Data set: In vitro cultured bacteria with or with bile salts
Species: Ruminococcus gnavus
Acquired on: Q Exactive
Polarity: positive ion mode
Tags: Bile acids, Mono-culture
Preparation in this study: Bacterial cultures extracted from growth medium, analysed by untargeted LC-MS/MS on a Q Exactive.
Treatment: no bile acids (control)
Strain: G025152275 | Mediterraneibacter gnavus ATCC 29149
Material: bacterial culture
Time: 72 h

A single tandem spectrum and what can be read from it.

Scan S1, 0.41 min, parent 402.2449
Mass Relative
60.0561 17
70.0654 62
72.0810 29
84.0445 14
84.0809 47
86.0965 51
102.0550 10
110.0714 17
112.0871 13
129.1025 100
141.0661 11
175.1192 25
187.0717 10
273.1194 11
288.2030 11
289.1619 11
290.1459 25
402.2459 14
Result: [M+H]+ of C16H31N7O5; a weak lead is Ile-Asn-Arg, CCC(C)C(N)C(=O)NC(CC(N)=O)C(=O)NC(CCCN=C(N)N)C(=O)O or something close to it.
Peaks:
  402.2459 C16H32N7O5+ precursor
  290.1459 C10H20N5O5+
  289.1619 C10H21N6O4+
  288.2030 C12H26N5O3+
  273.1194 C10H17N4O5+
  187.0717 C7H11N2O4+
  175.1192 C6H15N4O2+
  141.0661 C6H9N2O2+
  112.0871 C5H10N3+
  110.0714 C5H8N3+
  102.0550 C4H8NO2+
  86.0965 C5H12N+
  84.0809 C5H10N+
  84.0445 C4H6NO+
  72.0810 C4H10N+
  70.0654 C4H8N+
